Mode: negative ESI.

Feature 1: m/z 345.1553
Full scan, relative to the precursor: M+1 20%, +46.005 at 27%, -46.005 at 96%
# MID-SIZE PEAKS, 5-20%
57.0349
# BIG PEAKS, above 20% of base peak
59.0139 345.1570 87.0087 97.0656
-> Best ion formula, uncertain: C16H25O8-. Estimated probability 0.81. Retention time: 1088 s. Collision energy 30.
Peaks:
- 57.0349 = C3H5O-
- 59.0139 = C2H3O2-
- 87.0087 = C3H3O3-
- 97.0656 = C6H9O-
- 345.1570 = C16H25O8- (precursor)

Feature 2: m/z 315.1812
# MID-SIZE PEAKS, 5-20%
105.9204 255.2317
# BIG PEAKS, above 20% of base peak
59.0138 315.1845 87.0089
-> Best ion formula, uncertain: C16H27O6-. Estimated probability 0.66. The spectrum may be mixed. Retention time: 1088 s. Collision energy 30.
Peaks:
- 59.0138 = C2H3O2-
- 87.0089 = C3H3O3-
- 315.1845 = C16H27O6- (precursor)

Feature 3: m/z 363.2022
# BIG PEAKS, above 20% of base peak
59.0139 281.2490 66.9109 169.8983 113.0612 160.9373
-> Best ion formula, uncertain: C17H31O8-. This scan alone may not settle the call. Much of the strong signal is not assigned to this ion. The spectrum may be mixed. Retention time: 1087 s. Collision energy 30.

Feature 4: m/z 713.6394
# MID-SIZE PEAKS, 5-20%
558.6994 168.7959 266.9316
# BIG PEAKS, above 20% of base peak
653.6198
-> Best ion formula, uncertain: C42H85N2O6-. Estimated probability 0.59. The spectrum may be mixed. Retention time: 1088 s. Collision energy 30.
Peaks:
- 653.6198 = C40H81N2O4-

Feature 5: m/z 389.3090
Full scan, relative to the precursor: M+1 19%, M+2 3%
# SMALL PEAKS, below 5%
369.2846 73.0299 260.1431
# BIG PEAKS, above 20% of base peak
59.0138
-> Best ion formula, uncertain: C22H45O3S-. Estimated probability 0.72. Retention time: 1088 s. Collision energy 30.
Peaks:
- 59.0138 = C2H3O2-

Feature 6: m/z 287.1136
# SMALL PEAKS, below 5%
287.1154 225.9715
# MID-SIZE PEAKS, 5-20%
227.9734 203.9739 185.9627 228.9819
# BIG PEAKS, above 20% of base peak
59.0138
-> Best ion formula, uncertain: C13H19O7-. This ion alone may not settle the call. Estimated probability 0.78. The spectrum may be mixed. Retention time: 1088 s. Collision energy 30.
Peaks:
- 59.0138 = C2H3O2-
- 287.1154 = C13H19O7- (precursor)

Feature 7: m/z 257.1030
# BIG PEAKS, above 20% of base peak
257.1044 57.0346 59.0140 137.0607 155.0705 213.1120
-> Likely formula C12H18O6 ([M-H]-, ion C12H17O6-). Estimated probability 0.82. The spectrum may be mixed. Retention time: 1086 s. Collision energy 30.
Peaks:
- 57.0346 = C3H5O-
- 59.0140 = C2H3O2-
- 137.0607 = C8H9O2-
- 155.0705 = C8H11O3-
- 257.1044 = C12H17O6- (precursor)

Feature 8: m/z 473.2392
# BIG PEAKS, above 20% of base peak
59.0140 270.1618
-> Best ion formula, uncertain: C23H37O10-. This ion alone may not settle the call. Estimated probability 0.53. The spectrum may be mixed. Retention time: 1087 s. Collision energy 30.
Peaks:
- 59.0140 = C2H3O2-

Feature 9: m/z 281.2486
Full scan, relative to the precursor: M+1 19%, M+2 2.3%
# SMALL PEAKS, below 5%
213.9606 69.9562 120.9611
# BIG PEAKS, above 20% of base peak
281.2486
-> Best ion formula, uncertain: C18H33O2-. This scan alone may not settle the call. Retention time: 1089 s. Collision energy 30.

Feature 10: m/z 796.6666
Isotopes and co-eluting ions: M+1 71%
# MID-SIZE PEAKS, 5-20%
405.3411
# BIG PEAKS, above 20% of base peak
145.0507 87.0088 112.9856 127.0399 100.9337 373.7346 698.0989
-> No annotation. Retention time: 1089 s. Collision energy 30.

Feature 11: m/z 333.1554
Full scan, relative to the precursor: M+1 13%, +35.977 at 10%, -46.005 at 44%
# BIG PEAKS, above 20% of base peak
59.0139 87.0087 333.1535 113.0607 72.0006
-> Best ion formula, uncertain: C15H25O8-. Estimated probability 0.80. Retention time: 1088 s. Collision energy 30.
Peaks:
- 59.0139 = C2H3O2-
- 87.0087 = C3H3O3-
- 113.0607 = C6H9O2-
- 333.1535 = C15H25O8- (precursor)

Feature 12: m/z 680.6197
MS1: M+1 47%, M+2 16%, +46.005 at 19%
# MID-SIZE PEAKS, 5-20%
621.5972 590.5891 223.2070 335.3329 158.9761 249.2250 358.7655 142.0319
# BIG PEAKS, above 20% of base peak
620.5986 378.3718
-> Probably Cer 40:1;O2, C40H79NO3, as [M+CH3COO]-. This scan alone may not settle the call. Estimated probability 0.82. Retention time: 1087 s. Collision energy 30.
Peaks:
- 223.2070 = C15H27O-
- 335.3329 = C23H43O-
- 590.5891 = C39H76NO2-
- 620.5986 = C40H78NO3-

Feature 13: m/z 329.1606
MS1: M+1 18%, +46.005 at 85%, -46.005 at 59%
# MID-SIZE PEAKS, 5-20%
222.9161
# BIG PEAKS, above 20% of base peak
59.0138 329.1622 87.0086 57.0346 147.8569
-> Best ion formula, uncertain: C16H25O7-. Estimated probability 0.85. Retention time: 1088 s. Collision energy 30.
Peaks:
- 57.0346 = C3H5O-
- 59.0138 = C2H3O2-
- 87.0086 = C3H3O3-
- 329.1622 = C16H25O7- (precursor)

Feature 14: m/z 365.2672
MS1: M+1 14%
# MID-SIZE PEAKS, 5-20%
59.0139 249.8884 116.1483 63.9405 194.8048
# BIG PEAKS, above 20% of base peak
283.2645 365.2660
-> Best ion formula, uncertain: C20H38NaO4-. This ion alone may not settle the call. Estimated probability 0.61. Retention time: 1087 s. Collision energy 30.
Peaks:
- 59.0139 = C2H3O2-
- 283.2645 = C18H35O2-
- 365.2660 = C20H38NaO4- (precursor)

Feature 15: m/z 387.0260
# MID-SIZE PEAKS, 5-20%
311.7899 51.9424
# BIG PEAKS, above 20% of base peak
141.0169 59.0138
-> Probably not a sample metabolite as such: salt cluster ion, C10H15O10Na4-. Estimated probability 0.87. The spectrum may be mixed. Retention time: 1088 s. Collision energy 30.

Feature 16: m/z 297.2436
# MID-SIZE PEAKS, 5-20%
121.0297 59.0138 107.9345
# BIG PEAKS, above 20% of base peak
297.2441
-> Best ion formula, uncertain: C18H33O3-. The spectrum may be mixed. Retention time: 1089 s. Collision energy 30.

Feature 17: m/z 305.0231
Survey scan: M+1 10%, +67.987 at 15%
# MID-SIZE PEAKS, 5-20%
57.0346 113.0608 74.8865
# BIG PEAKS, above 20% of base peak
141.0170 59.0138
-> Probably not a sample metabolite as such: salt cluster ion, C8H12O8Na3-. Estimated probability 0.97. Retention time: 1089 s. Collision energy 30.

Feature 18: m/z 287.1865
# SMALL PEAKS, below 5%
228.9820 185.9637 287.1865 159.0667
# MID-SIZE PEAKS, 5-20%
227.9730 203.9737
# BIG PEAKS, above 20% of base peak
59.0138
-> Tentative formulas, best first: C15H27O5-, score 0.63. If right, neutral C15H28O5, [M-H]-. The spectrum may be mixed. Retention time: 1087 s. Collision energy 30.

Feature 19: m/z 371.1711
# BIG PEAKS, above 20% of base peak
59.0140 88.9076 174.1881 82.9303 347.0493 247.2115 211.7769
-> Ion formula C18H27O8-; adduct and structure open. This scan alone may not settle the call. Much of the strong signal is not assigned to this ion. The spectrum may be mixed. Retention time: 1087 s. Collision energy 30.

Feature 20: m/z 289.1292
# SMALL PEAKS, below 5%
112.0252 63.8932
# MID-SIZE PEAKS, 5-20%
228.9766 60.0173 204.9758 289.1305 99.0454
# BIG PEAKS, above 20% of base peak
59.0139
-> Best ion formula, uncertain: C13H21O7-. This scan alone may not settle the call. Estimated probability 0.79. The spectrum may be mixed. Retention time: 1090 s. Collision energy 30.
Peaks:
- 59.0139 = C2H3O2-
- 99.0454 = C5H7O2-
- 289.1305 = C13H21O7- (precursor)

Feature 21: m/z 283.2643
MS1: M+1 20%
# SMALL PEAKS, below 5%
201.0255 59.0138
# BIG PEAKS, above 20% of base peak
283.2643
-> Ion formula C18H35O2-; adduct and structure open. Possibly formed in the source. Retention time: 1088 s. Collision energy 30.

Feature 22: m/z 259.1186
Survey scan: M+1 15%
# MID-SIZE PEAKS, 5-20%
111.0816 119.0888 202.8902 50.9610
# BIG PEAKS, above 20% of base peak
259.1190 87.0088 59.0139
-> Ion formula C12H19O6-; adduct and structure open. This scan alone may not settle the call. Estimated probability 0.94. Retention time: 1089 s. Collision energy 30.
Peaks:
- 59.0139 = C2H3O2-
- 87.0088 = C3H3O3-
- 111.0816 = C7H11O-
- 259.1190 = C12H19O6- (precursor)

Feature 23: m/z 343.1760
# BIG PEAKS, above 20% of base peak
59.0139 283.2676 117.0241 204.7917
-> Best ion formula, uncertain: C17H27O7-. Estimated probability 0.89. The spectrum may be mixed. Retention time: 1089 s. Collision energy 30.
Peaks:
- 59.0139 = C2H3O2-

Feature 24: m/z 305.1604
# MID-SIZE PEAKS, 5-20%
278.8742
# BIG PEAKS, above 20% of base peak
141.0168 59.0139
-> Best ion formula, uncertain: C14H25O7-. Much of the strong signal is not assigned to this ion. The spectrum may be mixed. Retention time: 1088 s. Collision energy 30.

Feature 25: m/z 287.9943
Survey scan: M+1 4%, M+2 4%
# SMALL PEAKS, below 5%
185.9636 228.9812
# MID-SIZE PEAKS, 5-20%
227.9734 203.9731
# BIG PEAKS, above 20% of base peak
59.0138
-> Tentative formulas, best first: C8H8N3O5P2-, score 0.48; C6H11NO8PS-, score 0.24. Losses from the precursor: C2H4O2 to 227.9734. Retention time: 1088 s. Collision energy 30.

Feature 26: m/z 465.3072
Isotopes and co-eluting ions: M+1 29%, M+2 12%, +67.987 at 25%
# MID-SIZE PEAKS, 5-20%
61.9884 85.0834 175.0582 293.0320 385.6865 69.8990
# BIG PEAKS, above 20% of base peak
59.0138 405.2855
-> Tentative formulas, best first: C23H45O9-, score 0.17; C24H49O4S2-, score 0.12. Losses from the precursor: C2H4O2 to 405.2855. Retention time: 1086 s. Collision energy 30.

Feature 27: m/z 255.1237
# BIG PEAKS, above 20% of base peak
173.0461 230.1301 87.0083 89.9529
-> Best ion formula, uncertain: C13H19O5-. Estimated probability 0.64. The spectrum may be mixed. Retention time: 1088 s. Collision energy 30.
Peaks:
- 87.0083 = C3H3O3-
- 173.0461 = C7H9O5-

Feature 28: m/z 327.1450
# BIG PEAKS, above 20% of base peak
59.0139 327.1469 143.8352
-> Best ion formula, uncertain: C16H23O7-. This scan alone may not settle the call. Estimated probability 0.89. The spectrum may be mixed. Retention time: 1089 s. Collision energy 30.
Peaks:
- 59.0139 = C2H3O2-
- 327.1469 = C16H23O7- (precursor)

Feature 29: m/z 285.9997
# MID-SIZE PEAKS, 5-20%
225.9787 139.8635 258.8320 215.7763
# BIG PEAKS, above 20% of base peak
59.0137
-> Unknown. The spectrum may be mixed. Retention time: 1088 s. Collision energy 30.

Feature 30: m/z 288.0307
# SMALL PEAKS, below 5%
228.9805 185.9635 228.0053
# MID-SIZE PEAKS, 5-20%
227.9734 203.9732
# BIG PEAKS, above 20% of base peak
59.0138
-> Tentative formulas, best first: C7H15NO7PS-, score 0.29. The spectrum may be mixed. Retention time: 1089 s. Collision energy 30.

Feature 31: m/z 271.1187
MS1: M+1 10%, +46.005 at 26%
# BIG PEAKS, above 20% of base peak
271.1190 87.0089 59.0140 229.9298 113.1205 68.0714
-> Ion formula C13H19O6-; adduct and structure open. This scan alone may not settle the call. Estimated probability 0.93. Retention time: 1086 s. Collision energy 30.
Peaks:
- 59.0140 = C2H3O2-
- 87.0089 = C3H3O3-
- 271.1190 = C13H19O6- (precursor)

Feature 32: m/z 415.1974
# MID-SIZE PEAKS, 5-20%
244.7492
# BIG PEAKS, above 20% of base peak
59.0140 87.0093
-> Ion formula C20H31O9-; adduct and structure open. This scan alone may not settle the call. Estimated probability 0.94. The spectrum may be mixed. Retention time: 1087 s. Collision energy 30.
Peaks:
- 59.0140 = C2H3O2-
- 87.0093 = C3H3O3-

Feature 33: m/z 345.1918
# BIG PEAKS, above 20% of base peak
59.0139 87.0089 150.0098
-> Ion formula C17H29O7-; adduct and structure open. This scan alone may not settle the call. Estimated probability 0.96. The spectrum may be mixed. Retention time: 1087 s. Collision energy 30.
Peaks:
- 59.0139 = C2H3O2-
- 87.0089 = C3H3O3-

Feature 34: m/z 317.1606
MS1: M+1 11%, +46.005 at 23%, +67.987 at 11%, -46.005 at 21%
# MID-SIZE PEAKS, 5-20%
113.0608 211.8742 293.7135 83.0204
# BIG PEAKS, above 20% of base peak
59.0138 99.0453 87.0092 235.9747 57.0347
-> Best ion formula, uncertain: C15H25O7-. Estimated probability 0.84. Retention time: 1089 s. Collision energy 30.
Peaks:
- 57.0347 = C3H5O-
- 59.0138 = C2H3O2-
- 87.0092 = C3H3O3-
- 99.0453 = C5H7O2-
- 113.0608 = C6H9O2-

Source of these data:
Source: Caenorhabditis elegans
Acquired on: Thermo Orbitrap ID-X Tribrid
Medium: NGM plates with OP50, 51 mM NaCl
Genotype: osm-8(dr170) mutant
Material: whole worms (day 1 adults)
Time: day 1 adult
Method: negative mode lipidomics, C18
Sample: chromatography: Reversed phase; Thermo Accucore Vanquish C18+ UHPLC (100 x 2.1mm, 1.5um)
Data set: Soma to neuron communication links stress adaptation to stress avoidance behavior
